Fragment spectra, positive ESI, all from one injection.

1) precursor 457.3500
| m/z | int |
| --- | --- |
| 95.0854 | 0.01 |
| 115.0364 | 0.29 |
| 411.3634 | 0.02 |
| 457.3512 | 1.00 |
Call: Likely formula C24H50O6 ([M+Na]+, ion C24H50NaO6+). This ion alone may not settle the call. RT = 14.9 min Collision energy 30.
Peaks:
115.0364: C3H8NaO3+
457.3512: precursor

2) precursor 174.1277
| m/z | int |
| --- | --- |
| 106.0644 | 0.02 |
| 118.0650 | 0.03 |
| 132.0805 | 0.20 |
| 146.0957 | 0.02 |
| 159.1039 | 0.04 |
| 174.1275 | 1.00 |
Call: Tentatively 2,2,4-Trimethyl-1,2-dihydroquinoline, CC1=CC(C)(C)Nc2ccccc21 (C12H15N, [M+H]+). RT = 15.0 min Collision energy 30.
Peaks:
106.0644: C7H8N+ loss of C5H8
118.0650: C8H8N+ loss of C4H8
132.0805: C9H10N+ loss of C3H6
146.0957: C10H12N+ loss of C2H4
159.1039: C11H13N+•
174.1275: precursor
Structure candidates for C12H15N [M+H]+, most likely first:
2,2,4-Trimethyl-1,2-dihydroquinoline, CC1=CC(C)(C)Nc2ccccc21: 0.57
not listed: 0.43

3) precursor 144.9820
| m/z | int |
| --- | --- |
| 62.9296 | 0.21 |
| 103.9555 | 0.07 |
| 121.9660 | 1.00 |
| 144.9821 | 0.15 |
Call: Reads as inorganic or metal-containing ion. RT = 15.0 min Collision energy 30.

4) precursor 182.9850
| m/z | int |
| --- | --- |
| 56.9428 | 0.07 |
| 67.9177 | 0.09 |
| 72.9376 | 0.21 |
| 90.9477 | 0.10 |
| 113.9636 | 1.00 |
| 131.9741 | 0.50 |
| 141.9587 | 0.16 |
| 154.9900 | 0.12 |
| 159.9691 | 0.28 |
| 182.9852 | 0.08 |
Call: Reads as inorganic or metal-containing ion. RT = 14.6 min Collision energy 30.

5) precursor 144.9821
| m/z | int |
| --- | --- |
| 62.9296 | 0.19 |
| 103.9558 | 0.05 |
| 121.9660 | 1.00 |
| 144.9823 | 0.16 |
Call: Reads as inorganic or metal-containing ion. RT = 15.2 min Collision energy 30.

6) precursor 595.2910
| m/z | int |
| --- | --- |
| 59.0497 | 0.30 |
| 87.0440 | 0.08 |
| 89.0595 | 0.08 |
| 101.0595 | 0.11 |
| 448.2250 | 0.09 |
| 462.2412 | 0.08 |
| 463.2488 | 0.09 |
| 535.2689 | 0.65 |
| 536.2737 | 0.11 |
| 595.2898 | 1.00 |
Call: Neutral losses: C2H4O2 to 535.2689, C5H8O4 to 463.2488. Small ions: 101.0595 C5H9O2+, 89.0595 C4H9O2+, 87.0440 C4H7O2+, 59.0497 C3H7O+. No confident formula. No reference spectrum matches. RT = 14.8 min Collision energy 30.

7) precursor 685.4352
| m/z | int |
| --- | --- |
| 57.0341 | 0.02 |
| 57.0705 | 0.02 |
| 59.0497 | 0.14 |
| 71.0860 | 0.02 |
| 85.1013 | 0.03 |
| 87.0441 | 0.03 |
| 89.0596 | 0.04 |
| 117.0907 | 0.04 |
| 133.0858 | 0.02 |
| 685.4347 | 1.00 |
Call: Tentatively Tris(2,4-di-tert-butylphenyl)phosphate, CC(C)(C)c1ccc(OP(=O)(Oc2ccc(C(C)(C)C)cc2C(C)(C)C)Oc2ccc(C(C)(C)C)cc2C(C)(C)C)c(C(C)(C)C)c1 (C42H63O4P, [M+Na]+). This ion alone may not settle the call. RT = 15.2 min Collision energy 30.
Peaks:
57.0341: C3H5O+
57.0705: C4H9+
59.0497: C3H7O+
71.0860: C5H11+
85.1013: C6H13+
685.4347: precursor

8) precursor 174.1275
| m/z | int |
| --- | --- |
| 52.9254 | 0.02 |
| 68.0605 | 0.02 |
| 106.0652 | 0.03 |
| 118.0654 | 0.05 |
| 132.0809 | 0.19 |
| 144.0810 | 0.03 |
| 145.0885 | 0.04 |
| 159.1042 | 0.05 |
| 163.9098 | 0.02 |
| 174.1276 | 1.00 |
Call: [M+H]+ of C12H15N; probably 2,2,4-Trimethyl-1,2-dihydroquinoline, CC1=CC(C)(C)Nc2ccccc21 or a near isomer. Class: Quinolines and derivatives. RT = 14.8 min Collision energy 30.
Peaks:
106.0652: C7H8N+ loss of C5H8
118.0654: C8H8N+ loss of C4H8
132.0809: C9H10N+ loss of C3H6
144.0810: C10H10N+ loss of C2H6
145.0885: C10H11N+•
159.1042: C11H13N+•
174.1276: precursor
Structure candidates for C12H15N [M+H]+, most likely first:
2,2,4-Trimethyl-1,2-dihydroquinoline, CC1=CC(C)(C)Nc2ccccc21: 0.42
not listed: 0.58

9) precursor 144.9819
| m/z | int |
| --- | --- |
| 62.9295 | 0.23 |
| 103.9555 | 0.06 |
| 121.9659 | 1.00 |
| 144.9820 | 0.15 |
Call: Reads as inorganic or metal-containing ion. RT = 14.7 min Collision energy 30.

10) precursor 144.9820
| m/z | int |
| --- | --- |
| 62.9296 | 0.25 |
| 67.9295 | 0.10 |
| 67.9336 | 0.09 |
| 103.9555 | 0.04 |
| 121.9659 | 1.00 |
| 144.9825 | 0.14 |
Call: Reads as inorganic or metal-containing ion. RT = 15.5 min Collision energy 30.

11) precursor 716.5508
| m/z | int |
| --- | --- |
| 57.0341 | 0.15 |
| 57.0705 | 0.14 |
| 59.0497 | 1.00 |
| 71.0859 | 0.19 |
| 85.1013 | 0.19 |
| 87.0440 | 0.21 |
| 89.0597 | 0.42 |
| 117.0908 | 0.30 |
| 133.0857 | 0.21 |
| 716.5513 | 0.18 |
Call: Likely formula C36H74O12 ([M+NH4]+, ion C36H78NO12+). RT = 15.0 min Collision energy 30.
Peaks:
57.0341: C3H5O+
57.0705: C4H9+
59.0497: C3H7O+
71.0859: C5H11+
85.1013: C6H13+
87.0440: C4H7O2+
89.0597: C4H9O2+
117.0908: C6H13O2+
133.0857: C6H13O3+
716.5513: precursor
Structure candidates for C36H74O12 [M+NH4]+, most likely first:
CCCCCCCCCCOCC(C)OCC(C)OCC(C)OCC(C)OCCOCCOCCOCCOCCOCCOCCO (in silico): 0.15
not listed: 0.85

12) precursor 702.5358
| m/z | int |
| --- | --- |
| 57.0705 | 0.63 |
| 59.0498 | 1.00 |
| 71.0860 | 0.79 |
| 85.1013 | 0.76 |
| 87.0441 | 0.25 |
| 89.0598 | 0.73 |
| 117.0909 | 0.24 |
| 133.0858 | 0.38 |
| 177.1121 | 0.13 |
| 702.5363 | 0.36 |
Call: Likely formula C35H72O12 ([M+NH4]+, ion C35H76NO12+). Class: Organooxygen compounds. RT = 14.6 min Collision energy 30.
Peaks:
57.0705: C4H9+
59.0498: C3H7O+
71.0860: C5H11+
85.1013: C6H13+
87.0441: C4H7O2+
89.0598: C4H9O2+
117.0909: C6H13O2+
133.0858: C6H13O3+
177.1121: C8H17O4+
702.5363: precursor
Structure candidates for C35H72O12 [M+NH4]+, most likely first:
CCCCCCCCCCOCC(C)OCC(C)OCC(C)OCCOCCOCCOCCOCCOCCOCCOCCO (in silico): 0.15
CCCCCCCCCCCCCOCCOCCOCCOCCOCCOCCOCCOCCOCCOCCOCCO: 0.04
not listed: 0.81

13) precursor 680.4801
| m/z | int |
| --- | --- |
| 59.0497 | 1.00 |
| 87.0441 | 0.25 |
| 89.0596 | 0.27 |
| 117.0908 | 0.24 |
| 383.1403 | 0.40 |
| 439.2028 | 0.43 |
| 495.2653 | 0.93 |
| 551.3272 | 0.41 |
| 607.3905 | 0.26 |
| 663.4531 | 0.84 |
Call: Likely formula C42H63O4P ([M+NH4]+, ion C42H67NO4P+). RT = 15.2 min Collision energy 30.
Peaks:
59.0497: C3H7O+
383.1403: C22H24O4P+
439.2028: C26H32O4P+
495.2653: C30H40O4P+ loss of C12H27N
551.3272: C34H48O4P+ loss of C8H19N
607.3905: C38H56O4P+ loss of C4H11N
663.4531: C42H64O4P+ loss of NH3
Structure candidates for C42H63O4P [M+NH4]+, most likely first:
Tris(2,4-di-tert-butylphenyl)phosphate, CC(C)(C)c1ccc(OP(=O)(Oc2ccc(C(C)(C)C)cc2C(C)(C)C)Oc2ccc(C(C)(C)C)cc2C(C)(C)C)c(C(C)(C)C)c1: 0.30
not listed: 0.70

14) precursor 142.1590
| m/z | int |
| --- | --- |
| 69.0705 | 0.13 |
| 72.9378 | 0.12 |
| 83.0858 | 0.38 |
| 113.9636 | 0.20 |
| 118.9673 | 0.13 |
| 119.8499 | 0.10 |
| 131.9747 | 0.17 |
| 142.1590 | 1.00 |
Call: Ion formula C9H20N+; adduct and structure open. RT = 15.1 min Collision energy 30.

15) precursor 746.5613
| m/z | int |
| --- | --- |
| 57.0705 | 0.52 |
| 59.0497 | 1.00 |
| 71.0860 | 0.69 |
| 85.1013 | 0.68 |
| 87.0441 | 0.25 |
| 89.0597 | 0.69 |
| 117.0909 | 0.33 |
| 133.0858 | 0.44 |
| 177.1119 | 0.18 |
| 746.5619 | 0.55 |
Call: Likely formula C37H76O13 ([M+NH4]+, ion C37H80NO13+). RT = 14.6 min Collision energy 30.
Peaks:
57.0705: C4H9+
59.0497: C3H7O+
71.0860: C5H11+
85.1013: C6H13+
87.0441: C4H7O2+
89.0597: C4H9O2+
117.0909: C6H13O2+
133.0858: C6H13O3+
177.1119: C8H17O4+
746.5619: precursor
Structure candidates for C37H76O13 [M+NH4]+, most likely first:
CCCCCCCCCCOCC(C)OCC(C)OCC(C)OCCOCCOCCOCCOCCOCCOCCOCCOCCO (in silico): 0.18
not listed: 0.82

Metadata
Acquired on: Thermo Scientific Q Exactive Plus
